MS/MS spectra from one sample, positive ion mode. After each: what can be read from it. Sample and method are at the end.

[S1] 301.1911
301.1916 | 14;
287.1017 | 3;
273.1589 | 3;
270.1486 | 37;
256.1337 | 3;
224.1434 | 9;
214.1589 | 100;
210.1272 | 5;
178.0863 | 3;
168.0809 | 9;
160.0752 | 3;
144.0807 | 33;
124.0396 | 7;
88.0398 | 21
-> Ion C18H25N2O2+, likely [M+H]+ of C18H24N2O2; structure open. Elutes at 4.7 min.
Chance of each structure for C18H24N2O2 [M+H]+: CCCCCC1c2[nH]c3ccccc3c2CC(C(=O)O)N1C (in silico) 0.20 | CCC=CCCCNC(Cc1c[nH]c2ccccc12)C(=O)O 0.03 | not listed 0.77
Annotated peaks: 88.0398 = C3H6NO2+ | 124.0396 = C6H6NO2+ | 144.0807 = C10H10N+ | 168.0809 = C12H10N+ | 210.1272 = C15H16N+ (loss of C3H9NO2) | 214.1589 = C15H20N+ (loss of C3H5NO2) | 224.1434 = C16H18N+ (loss of C2H7NO2) | 270.1486 = C17H20NO2+ (loss of CH5N) | 301.1916 = precursor

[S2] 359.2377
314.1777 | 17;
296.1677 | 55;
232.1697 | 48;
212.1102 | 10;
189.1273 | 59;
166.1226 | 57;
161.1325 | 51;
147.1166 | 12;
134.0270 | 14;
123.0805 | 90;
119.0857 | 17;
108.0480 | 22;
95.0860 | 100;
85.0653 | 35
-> Small ions: 166.1226 C10H16NO+, 161.1325 C12H17+, 147.1166 C11H15+, 123.0805 C8H11O+, 119.0857 C9H11+, 95.0860 C7H11+, 85.0653 C5H9O+. Ranked ion formulas (unconfirmed): C26H31O+, score 0.33. Elutes at 4.7 min.

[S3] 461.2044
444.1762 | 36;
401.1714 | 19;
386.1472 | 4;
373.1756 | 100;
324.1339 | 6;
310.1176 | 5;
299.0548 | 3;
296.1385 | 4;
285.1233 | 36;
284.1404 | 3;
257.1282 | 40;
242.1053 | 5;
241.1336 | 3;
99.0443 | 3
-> Ranked ion formulas (unconfirmed): C22H29N4O7+, score 0.36. Elutes at 4.8 min.

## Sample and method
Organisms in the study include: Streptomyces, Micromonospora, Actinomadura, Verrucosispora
Instrument: Q Exactive
Preparation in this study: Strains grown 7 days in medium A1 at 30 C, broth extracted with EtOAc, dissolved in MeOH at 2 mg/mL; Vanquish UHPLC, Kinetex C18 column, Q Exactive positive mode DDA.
Time: 7 days
Medium: medium A1
Material: bacterial culture crude extract
Strain: PTE-061
Extract: ethyl acetate
Method: Q Exactive, C18, positive mode
Data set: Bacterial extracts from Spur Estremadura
